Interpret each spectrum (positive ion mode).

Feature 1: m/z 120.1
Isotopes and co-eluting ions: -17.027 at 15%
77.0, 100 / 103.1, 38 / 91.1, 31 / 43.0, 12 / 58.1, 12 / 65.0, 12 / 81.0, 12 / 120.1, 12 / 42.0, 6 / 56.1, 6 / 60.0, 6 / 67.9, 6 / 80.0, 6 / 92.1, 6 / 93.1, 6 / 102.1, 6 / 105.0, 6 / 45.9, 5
Tentative composition C5H14NS+. (p = 0.76). Elutes at 36 s.

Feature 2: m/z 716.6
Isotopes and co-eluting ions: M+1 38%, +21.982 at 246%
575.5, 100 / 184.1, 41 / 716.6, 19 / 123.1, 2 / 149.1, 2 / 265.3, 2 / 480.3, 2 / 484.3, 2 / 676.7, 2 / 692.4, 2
Tentative composition C40H79NO7P+. This spectrum alone may not be enough to confirm it. (p = 0.64). Elutes at 50 s.

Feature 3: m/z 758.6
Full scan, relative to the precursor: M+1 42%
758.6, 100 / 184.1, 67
Tentative composition C43H85NO7P+. This scan alone may not settle the call. Elutes at 58 s.

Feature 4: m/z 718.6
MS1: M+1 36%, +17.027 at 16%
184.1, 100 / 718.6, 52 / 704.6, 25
Tentative composition C40H81NO7P+. This scan alone may not settle the call. Elutes at 108 s.

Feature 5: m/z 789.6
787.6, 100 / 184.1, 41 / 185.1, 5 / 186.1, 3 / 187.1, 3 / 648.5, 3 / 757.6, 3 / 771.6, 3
Tentative composition C43H86N2O8P+. Elutes at 109 s.

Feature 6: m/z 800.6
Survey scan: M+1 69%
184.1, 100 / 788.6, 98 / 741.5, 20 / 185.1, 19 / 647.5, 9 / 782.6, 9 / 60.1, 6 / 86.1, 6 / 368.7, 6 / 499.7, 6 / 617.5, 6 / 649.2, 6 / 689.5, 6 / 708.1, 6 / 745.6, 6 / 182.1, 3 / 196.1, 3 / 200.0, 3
A weak lead: PC O-38:2, C46H90NO7P, [M+H]+. (p = 0.57). Elutes at 51 s.

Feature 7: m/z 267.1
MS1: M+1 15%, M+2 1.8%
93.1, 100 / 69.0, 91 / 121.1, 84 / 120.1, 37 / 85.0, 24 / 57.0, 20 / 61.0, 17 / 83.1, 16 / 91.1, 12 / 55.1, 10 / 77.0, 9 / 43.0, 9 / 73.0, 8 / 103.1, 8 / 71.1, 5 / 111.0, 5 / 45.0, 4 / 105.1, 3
Tentative composition C13H19N2O4+. This spectrum alone may not be enough to confirm it. Elutes at 36 s.

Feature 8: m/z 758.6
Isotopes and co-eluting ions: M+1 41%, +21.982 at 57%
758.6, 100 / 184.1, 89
Tentative composition C43H85NO7P+. This scan alone may not settle the call. Elutes at 49 s.

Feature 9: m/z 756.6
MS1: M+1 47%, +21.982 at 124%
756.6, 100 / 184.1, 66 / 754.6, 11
The ion is C43H83NO7P+. This scan alone may not settle the call. Elutes at 49 s.

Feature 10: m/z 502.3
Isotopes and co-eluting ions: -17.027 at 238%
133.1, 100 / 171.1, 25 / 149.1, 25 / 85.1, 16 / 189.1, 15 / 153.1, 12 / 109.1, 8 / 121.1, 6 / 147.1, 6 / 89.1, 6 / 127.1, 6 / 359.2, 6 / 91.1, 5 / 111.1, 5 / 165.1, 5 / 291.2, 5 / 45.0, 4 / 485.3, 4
Tentative composition C30H48NO3S+. (p = 0.55). Elutes at 34 s.

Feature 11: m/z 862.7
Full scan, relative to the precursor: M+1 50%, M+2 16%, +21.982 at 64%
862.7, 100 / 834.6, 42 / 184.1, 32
C51H93NO7P+; most likely C51H92NO7P as [M+H]+. No structure assigned. This scan alone may not settle the call. (p = 0.82). Elutes at 48 s.

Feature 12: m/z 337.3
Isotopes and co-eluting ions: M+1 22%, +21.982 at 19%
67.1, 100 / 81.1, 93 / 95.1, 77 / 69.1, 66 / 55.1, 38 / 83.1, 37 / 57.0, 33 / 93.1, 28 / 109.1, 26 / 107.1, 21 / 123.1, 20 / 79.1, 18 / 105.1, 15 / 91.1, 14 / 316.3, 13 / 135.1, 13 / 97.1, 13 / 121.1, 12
Tentative composition C20H37N2O2+. (p = 0.52). Elutes at 38 s.

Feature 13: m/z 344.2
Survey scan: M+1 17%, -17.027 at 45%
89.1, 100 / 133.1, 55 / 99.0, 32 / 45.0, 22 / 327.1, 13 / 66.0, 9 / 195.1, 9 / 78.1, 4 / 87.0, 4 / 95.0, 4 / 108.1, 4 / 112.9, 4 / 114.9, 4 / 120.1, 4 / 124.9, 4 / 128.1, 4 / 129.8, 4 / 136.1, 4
Tentative composition C18H34NO5+. This spectrum alone may not be enough to confirm it. Elutes at 72 s.

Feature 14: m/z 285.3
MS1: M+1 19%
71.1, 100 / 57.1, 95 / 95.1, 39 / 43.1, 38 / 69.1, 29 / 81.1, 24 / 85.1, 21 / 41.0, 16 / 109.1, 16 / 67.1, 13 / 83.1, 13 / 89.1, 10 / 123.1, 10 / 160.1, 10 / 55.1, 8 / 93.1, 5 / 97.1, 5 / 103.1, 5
Tentative composition C16H33N2O2+. (p = 0.55). Elutes at 40 s.

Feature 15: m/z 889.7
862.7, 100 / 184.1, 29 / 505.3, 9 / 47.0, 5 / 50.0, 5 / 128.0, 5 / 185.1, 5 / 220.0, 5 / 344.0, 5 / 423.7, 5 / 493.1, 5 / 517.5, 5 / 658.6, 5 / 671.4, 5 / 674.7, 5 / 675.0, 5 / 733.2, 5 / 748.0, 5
Tentative composition C53H95NO7P+. What was isolated is the M+1 isotope of that ion. Elutes at 52 s.

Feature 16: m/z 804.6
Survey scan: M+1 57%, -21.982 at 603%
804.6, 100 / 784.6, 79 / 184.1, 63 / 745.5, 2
Tentative composition C45H84NNaO7P+. Another ion of the same compound would help confirm this. Elutes at 49 s.

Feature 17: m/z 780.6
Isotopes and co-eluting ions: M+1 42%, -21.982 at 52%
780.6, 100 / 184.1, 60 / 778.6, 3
Tentative composition C43H84NNaO7P+. Another ion of the same compound would help confirm this. Elutes at 49 s.

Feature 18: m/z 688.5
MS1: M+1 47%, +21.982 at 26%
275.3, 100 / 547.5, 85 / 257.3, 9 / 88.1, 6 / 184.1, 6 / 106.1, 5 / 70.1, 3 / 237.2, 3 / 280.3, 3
Tentative composition C38H75NO7P+. This scan alone may not settle the call. (p = 0.72). Elutes at 69 s.

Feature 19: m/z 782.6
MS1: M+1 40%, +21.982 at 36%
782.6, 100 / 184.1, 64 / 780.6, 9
Tentative composition C45H85NO7P+. This scan alone may not settle the call. Elutes at 48 s.

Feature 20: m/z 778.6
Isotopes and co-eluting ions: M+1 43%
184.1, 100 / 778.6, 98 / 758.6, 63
The ion is C43H82NNaO7P+. Another ion of the same compound would help confirm this. Elutes at 49 s.

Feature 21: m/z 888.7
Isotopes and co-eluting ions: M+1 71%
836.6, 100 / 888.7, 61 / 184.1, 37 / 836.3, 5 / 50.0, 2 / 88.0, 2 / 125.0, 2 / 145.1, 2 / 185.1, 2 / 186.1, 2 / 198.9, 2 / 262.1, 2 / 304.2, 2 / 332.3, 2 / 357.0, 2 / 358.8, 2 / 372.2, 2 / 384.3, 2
Tentative composition C53H95NO7P+. Elutes at 51 s.

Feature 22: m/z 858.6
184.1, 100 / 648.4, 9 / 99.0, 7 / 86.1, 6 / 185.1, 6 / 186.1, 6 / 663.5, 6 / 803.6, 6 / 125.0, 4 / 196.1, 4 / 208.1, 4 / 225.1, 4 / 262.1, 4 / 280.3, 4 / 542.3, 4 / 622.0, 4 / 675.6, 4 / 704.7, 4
C46H85NO11P+; most likely C46H84NO11P as [M+H]+. No structure assigned. (p = 0.74). Elutes at 78 s.

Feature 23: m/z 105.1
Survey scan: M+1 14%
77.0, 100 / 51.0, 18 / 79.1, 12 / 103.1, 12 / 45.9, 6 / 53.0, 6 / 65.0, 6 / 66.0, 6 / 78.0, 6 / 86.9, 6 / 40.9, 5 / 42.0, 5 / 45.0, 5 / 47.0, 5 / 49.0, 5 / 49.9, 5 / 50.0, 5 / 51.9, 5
Tentative composition C5H13S+. (p = 0.85). Elutes at 35 s.
Ranked candidates for C5H12S [M+H]+: 1-Pentanethiol, CCCCCS 30%; 3-Methyl-1-butanethiol, CC(C)CCS 15%; 2-Methyl-1-butanethiol, CCC(C)CS 7%; not listed 48%

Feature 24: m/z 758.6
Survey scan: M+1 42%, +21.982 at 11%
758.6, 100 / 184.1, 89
Tentative composition C43H85NO7P+. Another ion of the same compound would help confirm this. Elutes at 102 s.

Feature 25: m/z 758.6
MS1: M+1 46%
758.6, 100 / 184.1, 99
Tentative composition C43H85NO7P+. Another ion of the same compound would help confirm this. Elutes at 104 s.

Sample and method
Source: Homo sapiens
Acquired on: ABI Sciex 6600 TripleTOF
Sample: material: breast cancer cells; genotype: wild type; strain: MCF-7; chromatography: Reversed phase; ACQUITY UPLC BEH Amide (100 x 2.1mm,1.7um)
Dataset: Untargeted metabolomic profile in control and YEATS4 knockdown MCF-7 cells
